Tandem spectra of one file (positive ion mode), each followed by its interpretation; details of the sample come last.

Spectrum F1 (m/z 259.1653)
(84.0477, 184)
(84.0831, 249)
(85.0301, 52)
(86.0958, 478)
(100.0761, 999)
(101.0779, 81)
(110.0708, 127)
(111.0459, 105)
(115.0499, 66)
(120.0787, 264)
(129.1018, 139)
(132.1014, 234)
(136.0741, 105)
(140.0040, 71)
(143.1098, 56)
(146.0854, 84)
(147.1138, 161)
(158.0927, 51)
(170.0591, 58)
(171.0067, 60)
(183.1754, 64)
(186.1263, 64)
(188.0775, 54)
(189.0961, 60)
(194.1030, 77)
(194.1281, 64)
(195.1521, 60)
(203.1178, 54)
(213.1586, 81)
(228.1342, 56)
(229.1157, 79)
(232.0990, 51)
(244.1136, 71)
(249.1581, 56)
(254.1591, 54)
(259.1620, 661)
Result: Likely formula C12H22N2O4 ([M+H]+, ion C12H23N2O4+). Estimated probability 0.89. RT 59 s.
Assigned peaks: 259.1620 precursor; 229.1157 C10H17N2O4+; 213.1586 C11H21N2O2+; 136.0741 C8H10NO+; 132.1014 C6H14NO2+; 115.0499 C4H7N2O2+; 100.0761 C5H10NO+; 86.0958 C5H12N+

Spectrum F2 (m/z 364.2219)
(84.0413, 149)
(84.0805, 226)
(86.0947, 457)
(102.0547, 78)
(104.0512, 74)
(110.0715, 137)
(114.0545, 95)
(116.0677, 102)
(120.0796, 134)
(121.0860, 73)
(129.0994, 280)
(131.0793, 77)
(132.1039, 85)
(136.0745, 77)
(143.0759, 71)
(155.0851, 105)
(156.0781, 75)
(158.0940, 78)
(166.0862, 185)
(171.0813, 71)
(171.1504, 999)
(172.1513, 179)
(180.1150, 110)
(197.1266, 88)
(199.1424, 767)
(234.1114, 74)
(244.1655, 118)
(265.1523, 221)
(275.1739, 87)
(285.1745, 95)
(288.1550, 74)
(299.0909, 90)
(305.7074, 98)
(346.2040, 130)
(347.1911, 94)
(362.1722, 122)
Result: Likely formula C19H29N3O4 ([M+H]+, ion C19H30N3O4+). RT 90 s.

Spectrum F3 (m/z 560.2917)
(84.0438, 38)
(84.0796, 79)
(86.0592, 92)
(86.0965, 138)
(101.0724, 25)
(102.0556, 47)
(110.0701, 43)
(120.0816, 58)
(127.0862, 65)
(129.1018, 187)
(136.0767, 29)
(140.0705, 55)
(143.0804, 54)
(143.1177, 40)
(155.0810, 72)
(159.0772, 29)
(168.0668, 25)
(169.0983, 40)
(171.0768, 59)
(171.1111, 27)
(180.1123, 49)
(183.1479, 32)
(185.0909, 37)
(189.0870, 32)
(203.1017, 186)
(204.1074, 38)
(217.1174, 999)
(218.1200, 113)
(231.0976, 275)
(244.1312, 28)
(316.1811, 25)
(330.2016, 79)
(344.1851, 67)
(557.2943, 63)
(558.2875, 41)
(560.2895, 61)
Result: Likely formula C24H41N5O10 ([M+H]+, ion C24H42N5O10+). Estimated probability 0.79. RT 135 s.
Assigned peaks: 560.2895 precursor; 330.2016 C15H28N3O5+; 231.0976 C9H15N2O5+; 217.1174 C9H17N2O4+; 203.1017 C8H15N2O4+; 180.1123 C9H14N3O+; 171.0768 C7H11N2O3+; 155.0810 C7H11N2O2+; 143.1177 C7H15N2O+; 143.0804 C6H11N2O2+; 140.0705 C7H10NO2+; 127.0862 C6H11N2O+; 110.0701 C5H8N3+; 102.0556 C4H8NO2+; 86.0965 C5H12N+; 86.0592 C4H8NO+; 84.0796 C5H10N+

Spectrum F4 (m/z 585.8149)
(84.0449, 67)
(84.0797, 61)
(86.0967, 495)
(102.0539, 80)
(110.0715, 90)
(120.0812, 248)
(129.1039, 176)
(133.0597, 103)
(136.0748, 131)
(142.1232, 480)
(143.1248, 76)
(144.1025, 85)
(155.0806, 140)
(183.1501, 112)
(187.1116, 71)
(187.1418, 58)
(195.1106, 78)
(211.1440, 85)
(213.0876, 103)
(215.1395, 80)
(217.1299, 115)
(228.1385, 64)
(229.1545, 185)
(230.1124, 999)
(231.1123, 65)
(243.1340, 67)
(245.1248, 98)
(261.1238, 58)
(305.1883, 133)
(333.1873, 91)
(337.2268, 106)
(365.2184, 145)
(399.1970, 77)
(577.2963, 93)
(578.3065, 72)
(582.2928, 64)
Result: Fragments with one fitting formula: 144.1025 C7H14NO2+, 142.1232 C8H16NO+, 102.0539 C4H8NO2+, 86.0967 C5H12N+, 84.0797 C5H10N+, 84.0449 C4H6NO+. RT 165 s.

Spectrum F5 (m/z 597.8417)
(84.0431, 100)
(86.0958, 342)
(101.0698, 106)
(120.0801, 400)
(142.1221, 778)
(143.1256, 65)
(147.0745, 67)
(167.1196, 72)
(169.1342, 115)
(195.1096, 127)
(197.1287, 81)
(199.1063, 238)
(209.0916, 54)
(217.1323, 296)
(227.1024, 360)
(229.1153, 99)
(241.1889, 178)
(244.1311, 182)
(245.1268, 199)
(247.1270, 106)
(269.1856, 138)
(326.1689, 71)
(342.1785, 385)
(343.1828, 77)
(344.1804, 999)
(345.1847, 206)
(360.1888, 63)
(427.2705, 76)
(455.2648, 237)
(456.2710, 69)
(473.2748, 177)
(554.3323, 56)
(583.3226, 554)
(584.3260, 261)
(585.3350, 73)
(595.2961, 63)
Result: Fragments with one fitting formula: 101.0698 C4H9N2O+, 86.0958 C5H12N+. RT 172 s.

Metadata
Source given for the study: Homo sapiens
Mass spectrometer: maXis
Run details: material: culture supernatant; extract: SPE, 100% methanol elution; medium: reinforced clostridial medium; setting: aerobic; method: C18 reverse phase, positive ESI, maXis Impact HD; strain: Staphylococcus epidermidis SK135
Dataset: HMP cultures full set
MassIVE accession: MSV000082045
